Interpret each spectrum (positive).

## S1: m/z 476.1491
107.0496,0.22 "C7H7O+"
193.0620,0.05 "C9H9N2O3+"
209.0386,0.24
229.0972,0.05 "C13H13N2O2+"
234.0580,0.09
251.1257,0.06
261.0693,0.16
262.0729,0.04
263.0851,0.10
264.0679,0.07
278.0467,0.05
289.0634,0.06 "C14H13N2O3S+"
298.0751,0.09
307.0753,0.42
308.0769,0.09
309.0690,0.12
310.0735,0.29
311.0778,0.05
325.0860,0.09
326.0912,0.05 "C20H12N3O2+"
327.0972,0.05
342.0435,0.04
359.0703,0.05 "C17H15N2O5S+"
441.1120,1.00 "C22H21N2O6S+ loss of H2O + NH3"
442.1154,0.29
443.1140,0.09
459.1222,0.23 "C22H23N2O7S+ loss of NH3"
460.1256,0.05
Interpretation: Ion formula probably C22H26N3O7S+. Estimated probability 0.76. RT 134 s.

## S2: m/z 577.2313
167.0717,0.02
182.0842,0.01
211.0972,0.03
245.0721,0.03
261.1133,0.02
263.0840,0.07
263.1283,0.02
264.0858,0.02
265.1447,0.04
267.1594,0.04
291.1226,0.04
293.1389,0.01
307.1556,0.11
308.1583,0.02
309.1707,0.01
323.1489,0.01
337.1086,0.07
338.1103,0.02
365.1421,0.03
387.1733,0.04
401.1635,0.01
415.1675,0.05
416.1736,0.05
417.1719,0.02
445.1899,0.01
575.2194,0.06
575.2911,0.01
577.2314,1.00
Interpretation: Losses from the precursor: C5H8O4 to 445.1899. Formula candidates: C27H37N4O8S+ (score 0.29, explains 100%). RT 208 s.

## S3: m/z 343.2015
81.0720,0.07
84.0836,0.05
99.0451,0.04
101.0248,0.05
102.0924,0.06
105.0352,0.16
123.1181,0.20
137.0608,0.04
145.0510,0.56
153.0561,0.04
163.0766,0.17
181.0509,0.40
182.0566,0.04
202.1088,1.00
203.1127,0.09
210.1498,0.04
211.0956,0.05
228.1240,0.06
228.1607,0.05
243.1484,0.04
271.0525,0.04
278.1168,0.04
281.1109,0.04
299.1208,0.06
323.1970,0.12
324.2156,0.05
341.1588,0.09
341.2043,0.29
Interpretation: Losses from the precursor: HF to 323.1970. By mass alone: 123.1181 C9H15+. Formula candidates: C20H27N2O3+ (score 0.36, explains 64%). RT 174 s.

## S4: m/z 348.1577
167.0718,0.11 "C9H11O3+"
176.0716,0.03
181.0516,0.02
208.0980,0.05 "C11H14NO3+"
245.0811,0.04
246.0863,0.03
262.0835,0.04
263.0918,0.11 "C14H15O5+ loss of C3H7N3"
278.1156,1.00 "C13H16N3O4+ loss of C4H6O"
279.1192,0.12
330.1474,0.05 "C17H20N3O4+ loss of H2O"
348.1580,0.22 "C17H22N3O5+ (precursor)"
Interpretation: Ion formula probably C17H22N3O5+. Estimated probability 0.67. RT 173 s.

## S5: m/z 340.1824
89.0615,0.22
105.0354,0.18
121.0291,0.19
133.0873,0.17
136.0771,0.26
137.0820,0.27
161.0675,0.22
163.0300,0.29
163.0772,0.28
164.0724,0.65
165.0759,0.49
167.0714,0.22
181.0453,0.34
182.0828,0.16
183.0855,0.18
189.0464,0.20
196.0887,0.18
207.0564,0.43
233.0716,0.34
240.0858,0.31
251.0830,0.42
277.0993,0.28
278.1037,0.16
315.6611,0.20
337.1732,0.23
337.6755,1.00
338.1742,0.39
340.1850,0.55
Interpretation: By mass alone: 89.0615 C4H9O2+. Possible markers: 89.0615 (polyethylene glycol unit). RT 207 s.

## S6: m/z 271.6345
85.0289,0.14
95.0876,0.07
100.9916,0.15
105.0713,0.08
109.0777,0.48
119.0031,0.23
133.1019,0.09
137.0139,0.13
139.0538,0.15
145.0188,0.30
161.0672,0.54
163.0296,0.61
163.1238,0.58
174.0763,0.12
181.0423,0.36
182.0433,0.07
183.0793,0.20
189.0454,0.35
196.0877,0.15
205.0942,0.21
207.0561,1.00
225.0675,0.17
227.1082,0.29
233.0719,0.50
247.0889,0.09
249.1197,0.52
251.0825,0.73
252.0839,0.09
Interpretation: Not annotated. RT 192 s.

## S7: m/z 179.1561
91.0549,0.01
94.0540,0.14
95.0613,0.02
109.0777,0.05 "C6H9N2+ loss of C5H10"
121.0765,0.02
122.0852,0.51
123.0715,0.02
123.0902,0.03
135.0932,0.08 "C8H11N2+ loss of C3H8"
136.1006,0.03
151.1248,0.03 "C9H15N2+ loss of C2H4"
179.1564,1.00 "C11H19N2+ (precursor)"
Interpretation: C11H19N2+; most likely C11H18N2 as [M+H]+. No structure assigned. Estimated probability 0.87. RT 190 s.

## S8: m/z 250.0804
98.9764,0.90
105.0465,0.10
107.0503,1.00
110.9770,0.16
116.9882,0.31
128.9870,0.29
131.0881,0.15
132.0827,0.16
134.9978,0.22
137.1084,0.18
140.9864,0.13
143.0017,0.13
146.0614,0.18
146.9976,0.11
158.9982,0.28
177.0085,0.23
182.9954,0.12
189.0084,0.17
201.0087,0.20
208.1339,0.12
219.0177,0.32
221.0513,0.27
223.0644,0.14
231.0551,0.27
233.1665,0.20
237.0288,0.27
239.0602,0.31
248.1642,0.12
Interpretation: Likely metal adduct ion. Estimated probability 0.54. RT 176 s.

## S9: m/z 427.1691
110.0974,0.06 "C7H12N+"
111.0820,0.05 "C7H11O+"
126.0917,0.03
128.1081,1.00 "C7H14NO+"
129.1113,0.08
181.0520,0.03
184.0744,0.03
206.0601,0.03
224.0695,0.04
252.0655,0.03
254.0619,0.03
272.0743,0.04 "C9H19ClNO4S+"
379.1660,0.14 "C16H28ClN2O6+ loss of CH4S"
380.1671,0.02
381.1646,0.04
425.2160,0.04
427.1703,0.09 "C17H32ClN2O6S+ (precursor)"
Interpretation: [M+H]+ of C17H31ClN2O6S; a weak lead is CSC1OC(C(NC(=O)C2CCC(CO)CCN2)C(C)Cl)C(O)C(O)C1O or something close to it. Estimated probability 0.50. RT 172 s.
Structure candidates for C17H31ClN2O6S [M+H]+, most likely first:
CSC1OC(C(NC(=O)C2CCC(CO)CCN2)C(C)Cl)C(O)C(O)C1O: 14%
CSC1OC(C(NC(=O)C2CC(CCO)CCN2)C(C)Cl)C(O)C(O)C1O (in silico): 4%
CSC1OC(C(NC(=O)C2CC(CCCO)CN2)C(C)Cl)C(O)C(O)C1O (in silico): 4%
not listed: 78%

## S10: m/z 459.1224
107.0506,0.11 "C7H7O+"
133.0284,0.31 "C8H5O2+"
149.0580,0.14
178.0499,0.16 "C9H8NO3+"
185.0814,0.10 "C9H13O4+"
193.0616,0.15 "C9H9N2O3+"
195.0741,0.14
211.0289,0.13
219.0348,0.26
220.0378,0.09
232.0460,0.09 "C8H10NO7+"
234.0595,0.52
235.0633,0.14
241.1392,0.18
249.0455,0.22
251.1271,0.53
259.0824,0.10
261.1099,0.31
264.0675,0.28
277.0957,0.13 "C17H13N2O2+"
278.0499,0.29 "C13H12NO4S+"
307.0767,0.09
310.0737,1.00
311.0803,0.19 "C20H11N2O2+"
327.0984,0.09
359.1289,0.13 "C20H23O4S+ loss of C2N2O3"
441.1107,0.12 "C22H21N2O6S+ loss of H2O"
459.1230,0.18 "C22H23N2O7S+ (precursor)"
Interpretation: Ion formula probably C22H23N2O7S+. This ion alone may not settle the call. Estimated probability 0.66. RT 136 s.

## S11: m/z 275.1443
87.0272,0.02
100.0410,0.15 "C4H6NO2+"
102.0386,0.03
102.0925,0.10 "C5H12NO+"
113.0312,0.02
128.0540,1.00 "C6H10NS+"
129.0567,0.06
130.0491,0.04 "C5H8NO3+"
143.1197,0.11 "C7H15N2O+"
146.0645,0.08 "C6H12NOS+"
173.0723,0.02
174.0597,0.63 "C7H12NO2S+"
175.0627,0.05
176.0574,0.03
195.0356,0.03
201.1039,0.05 "C9H17N2OS+ loss of C3H6O2"
202.1095,0.03
213.0464,0.05
229.0997,0.08 "C10H17N2O2S+ loss of C2H6O"
229.1388,0.07 "C11H21N2OS+ loss of CH2O2"
231.0563,0.09
249.0662,0.04
257.0942,0.03
275.1448,0.11 "C12H23N2O3S+ (precursor)"
Interpretation: Ion formula probably C12H23N2O3S+. Estimated probability 0.61. RT 178 s.

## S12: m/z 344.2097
85.0305,0.81 "C4H5O2+"
91.0558,0.13 "C7H7+"
95.0875,0.30 "C7H11+"
97.0664,0.69 "C6H9O+"
105.0348,0.36 "C7H5O+"
119.0866,0.76 "C9H11+"
120.0905,0.10
121.0288,0.15 "C7H5O2+"
123.0822,0.10 "C8H11O+"
137.0973,0.70 "C9H13O+"
144.1022,0.21 "C7H14NO2+"
147.0818,0.98 "C10H11O+"
148.0839,0.12
153.0567,0.10 "C8H9O3+"
163.0767,0.34 "C10H11O2+"
165.0928,0.73 "C10H13O2+"
167.0729,0.11
181.0516,0.66 "C9H9O4+"
229.0772,0.13
239.1292,0.30 "C13H19O4+"
247.0881,0.24
248.1031,0.15
267.1270,0.12
275.0822,0.19
285.1351,0.11 "C14H21O6+ loss of C3H9N"
342.1717,0.14
342.2012,0.18
344.2089,1.00 "C17H30NO6+ (precursor)"
Interpretation: Ion formula probably C17H30NO6+. This scan alone may not settle the call. Estimated probability 0.71. RT 194 s.

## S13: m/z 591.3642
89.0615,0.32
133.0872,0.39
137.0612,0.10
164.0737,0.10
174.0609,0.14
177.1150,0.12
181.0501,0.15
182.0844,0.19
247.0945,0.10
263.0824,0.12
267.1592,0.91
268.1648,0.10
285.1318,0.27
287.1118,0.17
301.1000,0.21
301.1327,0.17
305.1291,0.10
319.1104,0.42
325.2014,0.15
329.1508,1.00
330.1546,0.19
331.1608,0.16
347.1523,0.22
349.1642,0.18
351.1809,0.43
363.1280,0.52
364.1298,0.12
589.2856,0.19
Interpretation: Ion formula probably C26H55O14+. RT 204 s.

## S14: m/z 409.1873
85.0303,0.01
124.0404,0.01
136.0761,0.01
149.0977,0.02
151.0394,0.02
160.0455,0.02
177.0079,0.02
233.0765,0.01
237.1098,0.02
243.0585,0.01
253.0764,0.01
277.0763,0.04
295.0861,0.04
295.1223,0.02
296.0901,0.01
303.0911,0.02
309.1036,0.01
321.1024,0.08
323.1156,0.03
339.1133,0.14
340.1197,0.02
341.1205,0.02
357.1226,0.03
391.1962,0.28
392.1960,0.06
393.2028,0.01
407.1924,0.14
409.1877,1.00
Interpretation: Ion formula probably C19H30NaO8+. This scan alone may not settle the call. RT 164 s.

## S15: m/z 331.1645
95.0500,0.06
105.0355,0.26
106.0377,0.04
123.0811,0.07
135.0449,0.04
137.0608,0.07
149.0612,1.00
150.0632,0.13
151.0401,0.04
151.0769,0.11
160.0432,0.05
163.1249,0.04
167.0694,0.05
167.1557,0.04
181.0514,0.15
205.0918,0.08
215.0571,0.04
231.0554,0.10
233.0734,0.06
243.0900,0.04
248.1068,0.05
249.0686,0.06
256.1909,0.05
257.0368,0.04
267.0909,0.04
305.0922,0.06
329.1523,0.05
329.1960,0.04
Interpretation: Formula candidates: C18H23N2O4+ (score 0.27, explains 81%). RT 170 s.

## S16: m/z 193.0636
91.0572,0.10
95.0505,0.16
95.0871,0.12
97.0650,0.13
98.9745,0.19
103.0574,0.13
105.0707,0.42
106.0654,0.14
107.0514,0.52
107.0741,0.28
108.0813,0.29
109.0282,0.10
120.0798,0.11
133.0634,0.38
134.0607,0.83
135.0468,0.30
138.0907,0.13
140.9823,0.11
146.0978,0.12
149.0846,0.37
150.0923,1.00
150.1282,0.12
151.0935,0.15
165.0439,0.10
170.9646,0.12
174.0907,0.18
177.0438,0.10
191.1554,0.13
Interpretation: Losses from the precursor: H3PO4 to 95.0871. By mass alone: 95.0871 C7H11+. RT 146 s.

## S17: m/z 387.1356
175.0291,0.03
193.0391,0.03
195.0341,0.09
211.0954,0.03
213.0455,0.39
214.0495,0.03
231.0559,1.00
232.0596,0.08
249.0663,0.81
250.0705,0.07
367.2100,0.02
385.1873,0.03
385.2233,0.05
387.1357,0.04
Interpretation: Formula candidates: C20H20FN2O5+ (score 0.08, explains 90%). RT 180 s.

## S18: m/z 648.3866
87.0455,0.16 "C4H7O2+"
89.0612,0.51 "C4H9O2+"
99.0457,0.19 "C5H7O2+"
111.0453,0.17 "C6H7O2+"
125.0615,0.08 "C7H9O2+"
129.0572,0.09
131.0718,0.12 "C6H11O3+"
133.0874,0.99 "C6H13O3+"
134.0919,0.08
137.0623,0.11
155.0723,0.44 "C8H11O3+"
173.0835,0.15
177.1141,0.38 "C8H17O4+"
181.0518,1.00
182.0547,0.13
195.1254,0.09
199.0998,0.09
243.1251,0.12 "C12H19O5+"
261.1364,0.10
267.1602,0.14 "C15H23O4+"
287.1519,0.11
303.1251,0.11 "C17H19O5+"
305.1620,0.12 "C14H25O7+"
337.1084,0.49 "C20H17O5+"
349.1871,0.09 "C16H29O8+"
631.3591,0.55 "C28H55O15+ loss of NH3"
632.3621,0.22
648.3852,0.13 "C28H58NO15+ (precursor)"
Interpretation: Ion formula probably C28H58NO15+. Estimated probability 0.74. RT 200 s.

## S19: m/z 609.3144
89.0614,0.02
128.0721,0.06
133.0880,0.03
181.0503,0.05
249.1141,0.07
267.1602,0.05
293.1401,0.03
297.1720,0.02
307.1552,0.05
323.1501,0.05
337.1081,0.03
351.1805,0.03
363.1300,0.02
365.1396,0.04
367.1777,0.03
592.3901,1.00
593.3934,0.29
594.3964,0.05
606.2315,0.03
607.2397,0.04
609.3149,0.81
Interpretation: Ion formula probably C26H50NaO14+. This ion alone may not settle the call. Some main peaks are unassigned, so the spectrum may be mixed. RT 197 s.

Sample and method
Organism: Homo sapiens
Mass spectrometer: impact
Study design: Fecal metabolomics of children and adolescents with type 1 diabetes compared with healthy controls. Stool extracts were analysed by untargeted LC-MS/MS, with solvent, resuspension and no-injection blanks and standard mixes as controls.
Clinical group: healthy
Method: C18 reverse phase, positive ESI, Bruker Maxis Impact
Extract: methanol-water (1:1)
Material: feces
Title: SEED Grants - - Fecal
